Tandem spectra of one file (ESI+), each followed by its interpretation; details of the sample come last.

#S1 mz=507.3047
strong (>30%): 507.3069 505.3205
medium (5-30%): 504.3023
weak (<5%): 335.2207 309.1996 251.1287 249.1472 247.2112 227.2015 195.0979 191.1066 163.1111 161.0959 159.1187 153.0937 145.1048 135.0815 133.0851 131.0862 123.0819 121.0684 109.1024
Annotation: By mass alone: 135.0815 C9H11O+, 131.0862 C10H11+, 123.0819 C8H11O+, 109.1024 C8H13+. Formula: undetermined. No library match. Retention 7.5 min.

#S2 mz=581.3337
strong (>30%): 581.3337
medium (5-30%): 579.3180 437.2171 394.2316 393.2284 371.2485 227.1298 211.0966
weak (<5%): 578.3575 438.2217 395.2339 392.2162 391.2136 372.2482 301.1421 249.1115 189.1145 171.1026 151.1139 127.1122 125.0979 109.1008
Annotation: Ion formula C29H50NaO10+; adduct and structure open. Retention 7.6 min.
Annotated peaks: 127.1122 C8H15O+; 171.1026 C9H15O3+; 211.0966 C11H15O4+; 227.1298 C12H19O4+; 249.1115 C12H18NaO4+; 437.2171 C21H34NaO8+; 581.3337 C29H50NaO10+ (precursor)

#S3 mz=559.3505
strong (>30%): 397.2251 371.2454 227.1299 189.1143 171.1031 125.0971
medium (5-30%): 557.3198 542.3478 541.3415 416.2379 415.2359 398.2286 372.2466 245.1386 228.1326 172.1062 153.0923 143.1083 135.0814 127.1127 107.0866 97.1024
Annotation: Ion formula probably C29H51O10+. Retention 7.6 min.
Annotated peaks: 97.1024 C7H13+; 107.0866 C8H11+; 125.0971 C8H13O+; 127.1127 C8H15O+; 135.0814 C9H11O+; 143.1083 C8H15O2+; 153.0923 C9H13O2+; 171.1031 C9H15O3+; 227.1299 C12H19O4+; 245.1386 C12H21O5+; 371.2454 C20H35O6+; 397.2251 C21H33O7+; 415.2359 C21H35O8+; 541.3415 C29H49O9+ (loss of H2O)

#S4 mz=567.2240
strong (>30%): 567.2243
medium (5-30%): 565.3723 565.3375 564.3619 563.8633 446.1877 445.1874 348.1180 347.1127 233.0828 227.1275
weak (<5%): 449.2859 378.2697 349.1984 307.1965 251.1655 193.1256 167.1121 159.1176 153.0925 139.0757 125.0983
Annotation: Ion formula probably C29H36NaO10+. This scan alone may not settle the call. Retention 7.6 min.

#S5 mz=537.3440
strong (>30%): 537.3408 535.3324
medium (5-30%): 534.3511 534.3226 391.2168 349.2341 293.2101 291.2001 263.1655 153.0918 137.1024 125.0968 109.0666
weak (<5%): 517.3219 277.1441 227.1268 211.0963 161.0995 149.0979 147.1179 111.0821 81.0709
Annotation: By mass alone: 147.1179 C11H15+, 81.0709 C6H9+. Formula: undetermined. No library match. Retention 7.6 min.

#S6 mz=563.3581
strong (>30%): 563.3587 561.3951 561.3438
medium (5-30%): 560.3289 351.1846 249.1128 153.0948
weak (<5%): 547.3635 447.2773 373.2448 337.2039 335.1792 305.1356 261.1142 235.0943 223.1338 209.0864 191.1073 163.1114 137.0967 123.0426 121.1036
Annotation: Ion formula probably C30H52NaO8+. Retention 7.7 min.

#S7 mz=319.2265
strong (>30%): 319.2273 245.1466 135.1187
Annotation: Ion formula probably C18H32NaO3+. Another ion of the same compound would help confirm this. Much of the strong signal is not assigned to this ion. Retention 7.7 min.

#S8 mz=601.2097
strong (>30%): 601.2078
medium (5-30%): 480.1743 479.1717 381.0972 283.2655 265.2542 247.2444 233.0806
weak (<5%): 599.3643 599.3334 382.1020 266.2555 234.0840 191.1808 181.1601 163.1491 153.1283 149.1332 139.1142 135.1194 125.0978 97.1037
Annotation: By mass alone: 163.1491 C12H19+, 153.1283 C10H17O+, 149.1332 C11H17+. Formula: undetermined. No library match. Retention 7.8 min.

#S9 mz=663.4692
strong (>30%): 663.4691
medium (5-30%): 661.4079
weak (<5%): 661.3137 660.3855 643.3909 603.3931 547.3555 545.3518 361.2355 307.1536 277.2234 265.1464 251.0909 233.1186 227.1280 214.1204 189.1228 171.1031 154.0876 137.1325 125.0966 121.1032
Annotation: By mass alone: 171.1031 C9H15O3+, 154.0876 C8H12NO2+, 137.1325 C10H17+. Formula: undetermined. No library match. Retention 7.8 min.

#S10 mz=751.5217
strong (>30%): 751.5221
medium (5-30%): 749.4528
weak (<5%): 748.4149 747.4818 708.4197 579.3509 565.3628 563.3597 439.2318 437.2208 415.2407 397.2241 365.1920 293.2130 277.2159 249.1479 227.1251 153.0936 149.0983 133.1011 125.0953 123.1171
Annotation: By mass alone: 133.1011 C10H13+, 123.1171 C9H15+. Formula: undetermined. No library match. Retention 7.8 min.

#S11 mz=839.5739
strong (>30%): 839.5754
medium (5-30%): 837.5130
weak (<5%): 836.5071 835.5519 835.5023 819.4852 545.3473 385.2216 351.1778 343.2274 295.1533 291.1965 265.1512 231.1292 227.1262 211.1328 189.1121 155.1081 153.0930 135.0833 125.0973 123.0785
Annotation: By mass alone: 155.1081 C9H15O2+, 125.0973 C8H13O+. Formula: undetermined. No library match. Retention 7.9 min.

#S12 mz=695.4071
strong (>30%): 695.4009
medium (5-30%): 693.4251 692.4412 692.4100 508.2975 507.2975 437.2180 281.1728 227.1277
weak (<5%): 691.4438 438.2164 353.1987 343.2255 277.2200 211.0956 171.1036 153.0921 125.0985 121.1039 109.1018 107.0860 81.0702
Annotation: By mass alone: 109.1018 C8H13+, 107.0860 C8H11+, 81.0702 C6H9+. Formula: undetermined. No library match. Retention 8.0 min.

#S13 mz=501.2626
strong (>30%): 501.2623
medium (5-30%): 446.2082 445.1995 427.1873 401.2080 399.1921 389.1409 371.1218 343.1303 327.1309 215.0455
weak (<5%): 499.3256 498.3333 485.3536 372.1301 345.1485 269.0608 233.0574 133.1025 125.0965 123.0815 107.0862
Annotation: Mass differences fit C4H8 to 445.1995. By mass alone: 133.1025 C10H13+, 123.0815 C8H11O+, 107.0862 C8H11+. Formula: undetermined. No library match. Retention 8.0 min.

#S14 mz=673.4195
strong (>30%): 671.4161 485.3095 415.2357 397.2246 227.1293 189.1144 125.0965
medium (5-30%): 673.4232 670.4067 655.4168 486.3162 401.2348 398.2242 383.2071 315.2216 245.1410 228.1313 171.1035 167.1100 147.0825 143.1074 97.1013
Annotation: By mass alone: 97.1013 C7H13+. Formula: undetermined. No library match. Retention 8.0 min.

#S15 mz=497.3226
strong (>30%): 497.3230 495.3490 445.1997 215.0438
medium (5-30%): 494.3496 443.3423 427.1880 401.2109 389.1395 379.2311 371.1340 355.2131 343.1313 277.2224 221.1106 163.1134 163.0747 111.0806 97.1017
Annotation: By mass alone: 163.1134 C11H15O+, 97.1017 C7H13+. Formula: undetermined. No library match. Retention 8.0 min.

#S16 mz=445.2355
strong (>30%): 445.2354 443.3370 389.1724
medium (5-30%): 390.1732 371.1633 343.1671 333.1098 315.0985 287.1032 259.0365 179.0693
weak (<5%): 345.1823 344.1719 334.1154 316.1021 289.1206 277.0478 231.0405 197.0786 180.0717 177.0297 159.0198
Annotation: Ion formula probably C20H39NaO7P+. Class: Organic phosphonic acids and derivatives. Retention 8.0 min.
Annotated peaks: 159.0198 C4H9NaO3P+; 179.0693 C8H12NaO3+; 259.0365 C8H13NaO6P+; 287.1032 C11H21NaO5P+; 315.0985 C12H21NaO6P+; 333.1098 C12H23NaO7P+; 371.1633 C16H29NaO6P+ (loss of C4H10O); 389.1724 C16H31NaO7P+ (loss of C4H8); 445.2354 C20H39NaO7P+ (precursor)

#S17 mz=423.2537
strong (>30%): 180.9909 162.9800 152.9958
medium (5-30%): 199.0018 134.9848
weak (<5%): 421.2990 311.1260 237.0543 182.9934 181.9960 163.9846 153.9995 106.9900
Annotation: Tentatively dibutyl 2-dibutoxyphosphorylbutanedioate, CCCCOC(=O)CC(C(=O)OCCCC)P(=O)(OCCCC)OCCCC (C20H39O7P, [M+H]+). This scan alone may not settle the call. Retention 8.1 min.
Chance of each structure for C20H39O7P [M+H]+: dibutyl 2-dibutoxyphosphorylbutanedioate, CCCCOC(=O)CC(C(=O)OCCCC)P(=O)(OCCCC)OCCCC (0.57); not listed (0.43)
Annotated peaks: 134.9848 C3H4O4P+; 152.9958 C3H6O5P+; 162.9800 C4H4O5P+; 180.9909 C4H6O6P+; 199.0018 C4H8O7P+; 237.0543 C8H14O6P+

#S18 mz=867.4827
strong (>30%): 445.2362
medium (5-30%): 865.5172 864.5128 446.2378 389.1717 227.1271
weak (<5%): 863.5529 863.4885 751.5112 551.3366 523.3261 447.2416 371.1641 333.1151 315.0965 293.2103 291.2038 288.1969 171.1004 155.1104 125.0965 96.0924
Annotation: Ion formula probably C40H78NaO14P2+. Retention 8.1 min.
Annotated peaks: 227.1271 C10H20NaO4+

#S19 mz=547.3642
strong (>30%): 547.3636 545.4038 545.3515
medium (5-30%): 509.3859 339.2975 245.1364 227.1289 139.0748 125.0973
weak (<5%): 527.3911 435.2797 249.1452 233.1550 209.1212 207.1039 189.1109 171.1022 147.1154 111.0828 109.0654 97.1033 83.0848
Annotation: Ion formula probably C30H52NaO7+. This scan alone may not settle the call. Retention 8.2 min.

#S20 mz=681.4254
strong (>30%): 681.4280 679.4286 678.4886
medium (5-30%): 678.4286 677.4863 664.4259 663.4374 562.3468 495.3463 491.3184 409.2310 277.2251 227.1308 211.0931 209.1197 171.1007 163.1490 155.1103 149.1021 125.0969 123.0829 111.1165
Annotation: By mass alone: 163.1490 C12H19+, 111.1165 C8H15+. Formula: undetermined. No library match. Retention 8.2 min.

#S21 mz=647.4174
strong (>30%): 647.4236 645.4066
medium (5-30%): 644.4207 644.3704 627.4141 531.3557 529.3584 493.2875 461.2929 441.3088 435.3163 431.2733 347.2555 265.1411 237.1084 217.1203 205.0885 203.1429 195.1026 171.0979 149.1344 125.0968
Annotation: Mass differences fit HF to 627.4141. Formula: undetermined. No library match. Retention 8.2 min.

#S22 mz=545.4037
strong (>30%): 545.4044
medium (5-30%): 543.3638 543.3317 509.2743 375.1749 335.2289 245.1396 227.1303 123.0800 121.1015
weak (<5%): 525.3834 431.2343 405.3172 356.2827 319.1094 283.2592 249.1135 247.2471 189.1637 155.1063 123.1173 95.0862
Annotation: By mass alone: 123.1173 C9H15+, 121.1015 C9H13+, 95.0862 C7H11+. Formula: undetermined. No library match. Retention 8.3 min.

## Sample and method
Sample origin: Homo sapiens
Instrument: maXis
Preparation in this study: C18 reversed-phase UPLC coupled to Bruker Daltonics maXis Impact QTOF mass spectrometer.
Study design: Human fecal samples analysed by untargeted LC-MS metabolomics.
Material: feces
Method: C18 reversed-phase UPLC, Bruker maXis Impact QTOF
Project: ONR - Human- QTOF
Repository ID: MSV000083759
